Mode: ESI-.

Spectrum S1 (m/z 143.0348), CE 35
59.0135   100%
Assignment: Likely formula C6H8O4 ([M-H]-, ion C6H7O4-). A better scan would help confirm this. The spectrum may be mixed. Elutes at 5.7 min.

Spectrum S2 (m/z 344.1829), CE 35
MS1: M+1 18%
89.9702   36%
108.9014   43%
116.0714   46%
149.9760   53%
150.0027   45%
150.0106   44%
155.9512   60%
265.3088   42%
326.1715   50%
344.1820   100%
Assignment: Losses from the precursor: H2O to 326.1715. The ion is C15H26N3O6-. A better scan would help confirm this. Much of the strong signal is not assigned to this ion. Elutes at 5.7 min.

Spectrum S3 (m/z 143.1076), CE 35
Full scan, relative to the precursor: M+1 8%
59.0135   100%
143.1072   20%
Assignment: Likely formula C8H16O2 ([M-H]-, ion C8H15O2-). A better scan would help confirm this. Elutes at 5.7 min.
Ranked candidates for C8H16O2 [M-H]-: octanoate, CCCCCCCC(=O)O 0.25; Hexyl acetate, CCCCCCOC(C)=O 0.05; other 0.70

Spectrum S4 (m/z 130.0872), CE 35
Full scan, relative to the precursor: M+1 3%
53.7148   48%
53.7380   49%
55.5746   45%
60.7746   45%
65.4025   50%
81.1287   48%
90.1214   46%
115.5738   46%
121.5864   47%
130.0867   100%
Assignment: Tentative composition C6H12NO2-. A better scan would help confirm this. Much of the strong signal is not assigned to this ion. Elutes at 5.7 min.

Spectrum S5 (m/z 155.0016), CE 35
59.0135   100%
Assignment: Tentative formulas, best first: C3H7O5S- (score 0.32, explains 64%); C5H4N2O2P- (score 0.16, explains 72%). Elutes at 5.7 min.

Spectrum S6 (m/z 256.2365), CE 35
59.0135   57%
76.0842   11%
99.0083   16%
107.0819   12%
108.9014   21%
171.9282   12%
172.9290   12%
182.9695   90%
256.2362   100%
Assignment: The ion is C16H31O2-. The selected precursor is its M+1 isotope peak. The spectrum may be mixed. Elutes at 5.7 min.

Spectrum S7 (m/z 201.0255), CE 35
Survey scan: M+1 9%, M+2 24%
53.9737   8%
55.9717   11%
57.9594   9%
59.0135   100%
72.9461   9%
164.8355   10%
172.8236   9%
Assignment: Reads as inorganic or metal-containing ion. Elutes at 5.7 min.

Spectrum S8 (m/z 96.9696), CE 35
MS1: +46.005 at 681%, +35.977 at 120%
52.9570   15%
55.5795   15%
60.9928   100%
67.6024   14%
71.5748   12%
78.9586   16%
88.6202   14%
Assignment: Losses from the precursor: H2O to 78.9586, HCl to 60.9928. Tentative composition CH2ClO3-. A better scan would help confirm this. Elutes at 5.7 min.
Ranked candidates: Carbonic acid, O=C(O)O as [M+Cl]- 0.20; chloromethanetriol, OC(O)(O)Cl as [M-H]- 0.08; other 0.72

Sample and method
Source: Vibrio cholerae
Acquired on: Thermo Fusion Orbitrap
Strain: N16961 background
Genotype: wild type
Method: hilic neg
Material: bacterial cells
Run details: sample source: Bacterial origin
Data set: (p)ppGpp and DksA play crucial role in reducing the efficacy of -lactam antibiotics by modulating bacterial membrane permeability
